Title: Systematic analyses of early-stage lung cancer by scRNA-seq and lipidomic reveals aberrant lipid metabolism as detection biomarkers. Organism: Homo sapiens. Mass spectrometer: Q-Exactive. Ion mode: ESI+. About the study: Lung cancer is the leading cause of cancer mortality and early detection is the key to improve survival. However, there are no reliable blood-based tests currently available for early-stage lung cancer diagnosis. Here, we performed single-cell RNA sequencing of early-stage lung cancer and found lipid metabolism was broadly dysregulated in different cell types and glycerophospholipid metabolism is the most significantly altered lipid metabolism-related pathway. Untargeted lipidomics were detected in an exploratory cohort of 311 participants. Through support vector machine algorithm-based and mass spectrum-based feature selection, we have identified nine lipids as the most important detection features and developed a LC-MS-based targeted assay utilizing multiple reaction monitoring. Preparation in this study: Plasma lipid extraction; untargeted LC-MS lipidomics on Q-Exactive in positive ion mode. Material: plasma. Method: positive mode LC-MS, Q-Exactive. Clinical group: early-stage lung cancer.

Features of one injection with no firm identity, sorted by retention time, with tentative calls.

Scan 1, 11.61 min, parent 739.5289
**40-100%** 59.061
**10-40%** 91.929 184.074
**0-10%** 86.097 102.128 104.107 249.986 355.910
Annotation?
The ion is C42H76O8P+. Another ion of the same compound would help confirm this. Much of the strong signal is not assigned to this ion.

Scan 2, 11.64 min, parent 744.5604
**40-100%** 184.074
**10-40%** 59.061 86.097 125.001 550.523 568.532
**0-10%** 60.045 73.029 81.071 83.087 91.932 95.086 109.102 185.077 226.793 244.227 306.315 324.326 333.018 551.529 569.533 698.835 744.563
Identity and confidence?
Tentative composition C41H79NO8P+. A better scan would help confirm this.
Peaks: 73.029: C3H5O2+ | 81.071: C6H9+ | 86.097: C5H12N+ | 125.001: C2H6O4P+ | 306.315: C21H40N+ | 324.326: C21H42NO+ | 550.523: C35H68NO3+ | 568.532: C35H70NO4+ | 744.563: precursor

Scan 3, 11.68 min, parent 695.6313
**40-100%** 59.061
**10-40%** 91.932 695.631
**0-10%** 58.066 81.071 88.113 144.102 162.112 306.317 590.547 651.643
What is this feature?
Tentative composition C42H83N2O5+. A better scan would help confirm this.
Peaks: 59.061: C2H7N2+ | 162.112: C7H16NO3+ | 695.631: precursor

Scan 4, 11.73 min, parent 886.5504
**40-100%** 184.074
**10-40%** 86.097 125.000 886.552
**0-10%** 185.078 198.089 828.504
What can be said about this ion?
Tentative composition C48H82NNaO10P+. Another ion of the same compound would help confirm this.
Peaks: 86.097: C5H12N+ | 886.552: precursor

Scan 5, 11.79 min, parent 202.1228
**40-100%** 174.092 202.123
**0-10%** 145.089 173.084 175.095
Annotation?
[M+H]+ of C13H15NO; best candidate, uncertain: 6-ethoxy-2,4-dimethylquinoline, CCOc1ccc2nc(C)cc(C)c2c1. Likely class: Quinolines and derivatives.
Ranked candidates for C13H15NO [M+H]+: 6-ethoxy-2,4-dimethylquinoline, CCOc1ccc2nc(C)cc(C)c2c1, p=67% | something else, p=33%
Peaks: 174.092: C11H12NO+ | 202.123: precursor

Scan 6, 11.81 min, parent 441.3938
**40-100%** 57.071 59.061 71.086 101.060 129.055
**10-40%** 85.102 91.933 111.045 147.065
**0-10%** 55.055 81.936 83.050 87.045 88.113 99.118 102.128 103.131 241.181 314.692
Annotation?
C27H53O4+; most likely C27H52O4 as [M+H]+. No structure assigned. Likely class: Fatty Acyls.
Ranked candidates for C27H52O4 [M+H]+: CCCCCCCCCCCCCOC(=O)CCCCC(=O)OCCCCCCCC (in silico), p=14% | something else, p=86%
Peaks: 57.071: C4H9+ | 71.086: C5H11+ | 83.050: C5H7O+ | 85.102: C6H13+ | 87.045: C4H7O2+ | 99.118: C7H15+ | 101.060: C5H9O2+ | 111.045: C6H7O2+ | 129.055: C6H9O3+ | 147.065: C6H11O4+ | 241.181: C14H25O3+

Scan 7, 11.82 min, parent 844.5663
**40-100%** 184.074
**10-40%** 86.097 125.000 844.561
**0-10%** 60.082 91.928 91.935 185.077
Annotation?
By mass alone: 86.097 C5H12N+, 60.082 C3H10N+. No confident formula. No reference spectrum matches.

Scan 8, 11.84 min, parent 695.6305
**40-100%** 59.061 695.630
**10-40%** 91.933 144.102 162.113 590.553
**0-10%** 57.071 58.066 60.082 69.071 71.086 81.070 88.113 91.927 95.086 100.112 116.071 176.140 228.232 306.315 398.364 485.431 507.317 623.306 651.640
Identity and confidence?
Tentative composition C42H83N2O5+. A better scan would help confirm this.
Peaks: 57.071: C4H9+ | 58.066: C3H8N+ | 59.061: C2H7N2+ | 60.082: C3H10N+ | 69.071: C5H9+ | 71.086: C5H11+ | 81.070: C6H9+ | 88.113: C5H14N+ | 95.086: C7H11+ | 100.112: C6H14N+ | 116.071: C5H10NO2+ | 144.102: C7H14NO2+ | 162.113: C7H16NO3+ | 228.232: C14H30NO+ | 306.315: C21H40N+ | 398.364: C24H48NO3+ | 485.431: C28H57N2O4+ | 590.553: C38H72NO3+ | 651.640: C41H83N2O3+ | 695.630: precursor

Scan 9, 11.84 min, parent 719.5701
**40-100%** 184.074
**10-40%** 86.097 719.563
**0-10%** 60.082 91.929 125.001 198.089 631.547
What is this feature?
C39H80N2O7P+; most likely C39H79N2O7P as [M+H]+. No structure assigned.
Peaks: 86.097: C5H12N+ | 125.001: C2H6O4P+ | 198.089: C6H17NO4P+

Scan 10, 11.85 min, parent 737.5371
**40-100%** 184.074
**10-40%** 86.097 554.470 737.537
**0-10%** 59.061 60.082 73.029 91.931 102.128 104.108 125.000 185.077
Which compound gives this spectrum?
By mass alone: 104.108 C5H14NO+, 102.128 C6H16N+, 86.097 C5H12N+, 59.061 C2H7N2+. No confident formula. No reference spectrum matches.

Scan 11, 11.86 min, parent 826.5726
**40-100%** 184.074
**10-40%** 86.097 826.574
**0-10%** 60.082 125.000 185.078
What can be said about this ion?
Tentative composition C49H81NO7P+. Another ion of the same compound would help confirm this.
Peaks: 86.097: C5H12N+ | 125.000: C2H6O4P+ | 826.574: precursor

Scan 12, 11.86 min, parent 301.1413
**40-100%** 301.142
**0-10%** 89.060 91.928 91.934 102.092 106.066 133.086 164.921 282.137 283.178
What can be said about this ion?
By mass alone: 106.066 C7H8N+, 89.060 C4H9O2+. No confident formula. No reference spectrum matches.

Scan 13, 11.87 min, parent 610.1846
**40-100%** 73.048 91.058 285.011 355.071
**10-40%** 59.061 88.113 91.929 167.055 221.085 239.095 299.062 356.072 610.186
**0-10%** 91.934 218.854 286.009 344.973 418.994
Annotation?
Likely siloxane background ion.

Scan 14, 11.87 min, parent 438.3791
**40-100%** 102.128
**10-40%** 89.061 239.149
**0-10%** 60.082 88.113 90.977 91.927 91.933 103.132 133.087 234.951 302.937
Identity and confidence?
Tentative composition C23H52NO6+. Likely class: Organooxygen compounds.
Peaks: 239.149: C10H23O6+

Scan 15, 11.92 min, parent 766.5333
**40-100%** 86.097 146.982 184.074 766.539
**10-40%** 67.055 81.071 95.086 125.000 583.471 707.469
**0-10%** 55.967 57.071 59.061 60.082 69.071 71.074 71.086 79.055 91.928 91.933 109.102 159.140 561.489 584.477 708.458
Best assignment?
C41H78NNaO8P+; most likely C41H78NO8P as [M+Na]+. No structure assigned. Likely class: Glycerophospholipids.
Peaks: 67.055: C5H7+ | 69.071: C5H9+ | 71.086: C5H11+ | 81.071: C6H9+ | 86.097: C5H12N+ | 95.086: C7H11+ | 109.102: C8H13+ | 146.982: C2H5NaO4P+ | 707.469: C38H69NaO8P+ | 766.539: precursor

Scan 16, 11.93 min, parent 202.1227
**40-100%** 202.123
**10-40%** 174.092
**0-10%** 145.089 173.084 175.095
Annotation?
[M+H]+ of C13H15NO; best candidate, uncertain: 6-ethoxy-2,4-dimethylquinoline, CCOc1ccc2nc(C)cc(C)c2c1.
Ranked candidates for C13H15NO [M+H]+: 6-ethoxy-2,4-dimethylquinoline, CCOc1ccc2nc(C)cc(C)c2c1, p=66% | something else, p=34%
Peaks: 174.092: C11H12NO+ | 202.123: precursor
